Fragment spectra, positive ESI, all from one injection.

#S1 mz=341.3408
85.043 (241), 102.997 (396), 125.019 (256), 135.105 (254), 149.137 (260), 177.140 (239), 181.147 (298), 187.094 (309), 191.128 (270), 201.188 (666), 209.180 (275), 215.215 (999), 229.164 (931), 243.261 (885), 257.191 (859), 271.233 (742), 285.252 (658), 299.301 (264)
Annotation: Ion formula C22H45O2+; adduct and structure open. This scan alone may not settle the call. Much of the strong signal is not assigned to this ion. RT 54.6 min.

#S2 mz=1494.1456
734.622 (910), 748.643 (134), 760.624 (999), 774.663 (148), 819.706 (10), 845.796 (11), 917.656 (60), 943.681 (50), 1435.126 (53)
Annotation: Best ion formula, uncertain: C80H164N2NaO16P2+. Another ion of the same compound would help confirm this. Much of the strong signal is not assigned to this ion. RT 55.1 min.

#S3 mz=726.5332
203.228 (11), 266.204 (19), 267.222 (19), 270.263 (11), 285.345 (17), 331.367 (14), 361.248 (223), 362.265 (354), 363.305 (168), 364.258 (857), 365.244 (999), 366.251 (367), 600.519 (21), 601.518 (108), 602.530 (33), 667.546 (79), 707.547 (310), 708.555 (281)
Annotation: Best ion formula, uncertain: C41H75NO7P+. The selected precursor is its M+2 isotope peak. RT 55.3 min.

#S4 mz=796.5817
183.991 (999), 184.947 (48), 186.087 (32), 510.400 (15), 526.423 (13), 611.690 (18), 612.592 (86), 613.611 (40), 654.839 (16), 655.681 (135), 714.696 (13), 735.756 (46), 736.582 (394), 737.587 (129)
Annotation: Best ion formula, uncertain: C45H83NO8P+. This scan alone may not settle the call. RT 54.8 min.

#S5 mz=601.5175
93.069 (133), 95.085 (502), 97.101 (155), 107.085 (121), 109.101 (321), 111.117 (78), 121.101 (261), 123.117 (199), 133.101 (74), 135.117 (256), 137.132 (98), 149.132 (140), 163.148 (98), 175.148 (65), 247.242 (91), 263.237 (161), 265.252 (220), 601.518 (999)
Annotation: Ion C39H69O4+, likely [M+H-H2O]+ of C39H70O5; structure open. RT 54.4 min.

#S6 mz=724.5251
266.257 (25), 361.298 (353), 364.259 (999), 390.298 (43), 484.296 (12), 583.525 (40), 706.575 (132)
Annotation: Best ion formula, uncertain: C41H75NO7P+. Class: Glycerophospholipids. RT 55.0 min.

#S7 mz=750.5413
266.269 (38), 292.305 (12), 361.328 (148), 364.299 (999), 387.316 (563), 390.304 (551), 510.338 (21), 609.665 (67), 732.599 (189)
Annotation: Best ion formula, uncertain: C43H77NO7P+. This scan alone may not settle the call. RT 55.6 min.

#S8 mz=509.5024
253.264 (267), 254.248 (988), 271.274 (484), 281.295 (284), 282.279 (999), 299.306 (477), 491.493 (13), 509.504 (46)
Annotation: [M+H]+ of C32H64N2O2; probably N-[2-(tetradecanoylamino)ethyl]hexadecanamide, CCCCCCCCCCCCCCCC(=O)NCCNC(=O)CCCCCCCCCCCCC or a near isomer. Class: Fatty Acyls. RT 54.2 min.
Chance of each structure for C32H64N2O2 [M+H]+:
- N-[2-(tetradecanoylamino)ethyl]hexadecanamide, CCCCCCCCCCCCCCCC(=O)NCCNC(=O)CCCCCCCCCCCCC: 79%
- other: 21%

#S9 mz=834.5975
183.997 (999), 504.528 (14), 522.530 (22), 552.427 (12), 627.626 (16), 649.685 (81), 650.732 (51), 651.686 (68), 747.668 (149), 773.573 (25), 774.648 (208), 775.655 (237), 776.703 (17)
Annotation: Best ion formula, uncertain: C48H85NO8P+. This scan alone may not settle the call. Much of the strong signal is not assigned to this ion. RT 54.9 min.

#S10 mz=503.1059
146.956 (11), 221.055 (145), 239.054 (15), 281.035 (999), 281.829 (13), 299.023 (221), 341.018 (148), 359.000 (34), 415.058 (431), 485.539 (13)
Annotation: Reads as nickel adduct ion (NiC15H31N3O10S+). RT 55.7 min.

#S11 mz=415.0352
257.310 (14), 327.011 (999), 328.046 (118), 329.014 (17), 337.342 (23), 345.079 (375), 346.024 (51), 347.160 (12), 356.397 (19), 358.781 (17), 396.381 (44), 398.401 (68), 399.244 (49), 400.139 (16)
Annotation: Reads as inorganic or metal-containing ion. This scan alone may not settle the call. RT 55.6 min.

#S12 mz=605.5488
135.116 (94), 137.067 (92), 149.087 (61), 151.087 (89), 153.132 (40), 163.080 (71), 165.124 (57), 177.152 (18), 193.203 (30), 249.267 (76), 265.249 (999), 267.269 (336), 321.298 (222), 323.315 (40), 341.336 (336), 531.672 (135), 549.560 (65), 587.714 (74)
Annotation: Best ion formula, uncertain: C39H73O4+. Much of the strong signal is not assigned to this ion. RT 54.3 min.

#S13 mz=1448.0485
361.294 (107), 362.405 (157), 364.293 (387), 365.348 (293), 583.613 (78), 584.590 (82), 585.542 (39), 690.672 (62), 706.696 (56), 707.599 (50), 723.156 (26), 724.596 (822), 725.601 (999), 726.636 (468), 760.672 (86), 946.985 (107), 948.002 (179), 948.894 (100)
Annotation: Best ion formula, uncertain: C82H149N2O14P2+. Another ion of the same compound would help confirm this. Much of the strong signal is not assigned to this ion. RT 55.4 min.

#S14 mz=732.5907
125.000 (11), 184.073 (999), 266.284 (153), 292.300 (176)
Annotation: Main product ions: 292.300 C20H38N+, 184.073 C5H15NO4P+. Probably PC O-33:1, C41H82NO7P, as [M+H]+. RT 56.0 min.

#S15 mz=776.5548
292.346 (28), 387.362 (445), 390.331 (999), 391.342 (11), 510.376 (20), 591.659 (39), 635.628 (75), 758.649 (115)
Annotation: Best ion formula, uncertain: C45H79NO7P+. This scan alone may not settle the call. RT 55.9 min.

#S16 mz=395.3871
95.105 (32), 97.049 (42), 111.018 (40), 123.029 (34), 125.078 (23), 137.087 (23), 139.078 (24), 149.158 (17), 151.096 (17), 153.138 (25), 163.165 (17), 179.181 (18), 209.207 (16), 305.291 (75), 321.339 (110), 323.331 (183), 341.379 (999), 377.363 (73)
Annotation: Best ion formula, uncertain: C26H51O2+. RT 54.6 min.

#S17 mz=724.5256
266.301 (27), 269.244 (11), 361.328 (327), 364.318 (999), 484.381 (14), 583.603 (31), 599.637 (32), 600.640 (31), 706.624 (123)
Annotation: Best ion formula, uncertain: C41H75NO7P+. This scan alone may not settle the call. RT 56.0 min.

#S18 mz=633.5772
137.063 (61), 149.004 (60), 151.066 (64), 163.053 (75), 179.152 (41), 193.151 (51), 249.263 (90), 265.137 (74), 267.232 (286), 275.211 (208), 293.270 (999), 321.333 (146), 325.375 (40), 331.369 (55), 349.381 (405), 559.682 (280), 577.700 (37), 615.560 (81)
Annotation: Best ion formula, uncertain: C41H77O4+. This scan alone may not settle the call. Much of the strong signal is not assigned to this ion. RT 55.5 min.

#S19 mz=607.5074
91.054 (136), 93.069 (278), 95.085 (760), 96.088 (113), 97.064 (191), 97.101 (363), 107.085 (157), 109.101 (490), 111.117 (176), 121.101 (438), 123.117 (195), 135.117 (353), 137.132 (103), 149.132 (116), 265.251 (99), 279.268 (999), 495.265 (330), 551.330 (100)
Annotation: Fragments: 279.268 C19H35O+, 121.101 C9H13+, 109.101 C8H13+, 95.085 C7H11+. Best ion formula, uncertain: C41H67O3+. RT 54.7 min.

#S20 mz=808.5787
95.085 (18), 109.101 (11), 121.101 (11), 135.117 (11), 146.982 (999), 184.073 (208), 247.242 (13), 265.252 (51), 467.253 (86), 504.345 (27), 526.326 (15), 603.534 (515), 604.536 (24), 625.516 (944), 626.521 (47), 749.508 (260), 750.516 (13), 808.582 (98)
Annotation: Fragment formulas: 749.508 C41H75NaO8P+, 467.253 C23H41NaO6P+, 146.982 C2H5NaO4P+. Ion formula C44H84NNaO8P+; adduct and structure open. Class: Glycerophospholipids. RT 55.9 min.

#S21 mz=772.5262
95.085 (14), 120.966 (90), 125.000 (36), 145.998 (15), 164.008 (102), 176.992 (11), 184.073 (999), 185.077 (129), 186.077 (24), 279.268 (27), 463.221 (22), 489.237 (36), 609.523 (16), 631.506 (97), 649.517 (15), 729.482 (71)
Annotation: Best ion formula, uncertain: C43H76NNaO7P+. Class: Glycerophospholipids. RT 55.8 min.

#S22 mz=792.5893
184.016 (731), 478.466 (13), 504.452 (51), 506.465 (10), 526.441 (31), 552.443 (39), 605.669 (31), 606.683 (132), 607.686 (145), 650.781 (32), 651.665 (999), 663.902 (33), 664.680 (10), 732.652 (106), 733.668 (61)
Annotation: Best ion formula, uncertain: C46H83NO7P+. This scan alone may not settle the call. Much of the strong signal is not assigned to this ion. RT 55.4 min.

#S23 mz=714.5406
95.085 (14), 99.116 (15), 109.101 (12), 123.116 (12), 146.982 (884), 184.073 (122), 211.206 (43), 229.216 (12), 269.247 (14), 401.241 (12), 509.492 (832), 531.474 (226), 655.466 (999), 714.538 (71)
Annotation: Probably PC O-30:0, C38H78NO7P, as [M+Na]+. RT 54.2 min.

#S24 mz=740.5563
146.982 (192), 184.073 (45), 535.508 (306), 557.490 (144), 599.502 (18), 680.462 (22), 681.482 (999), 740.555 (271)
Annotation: Tentatively the lipid PC O-32:1 (C40H80NO7P, [M+Na]+). RT 54.8 min.

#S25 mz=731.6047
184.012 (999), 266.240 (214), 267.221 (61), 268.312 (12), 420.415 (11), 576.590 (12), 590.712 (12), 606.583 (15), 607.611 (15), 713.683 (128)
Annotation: Ion formula C41H84N2O6P+; adduct and structure open. This scan alone may not settle the call. RT 54.7 min.

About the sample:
Source: Homo sapiens
MS platform: LTQ Orbitrap Velos
Study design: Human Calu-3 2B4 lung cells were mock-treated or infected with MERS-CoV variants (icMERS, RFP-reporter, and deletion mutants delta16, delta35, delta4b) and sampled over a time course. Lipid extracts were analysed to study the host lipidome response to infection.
Material: Calu-3 2B4 cells
Treatment: mock infection
Method: lipidomics, positive mode
Time: 24 hours
Study: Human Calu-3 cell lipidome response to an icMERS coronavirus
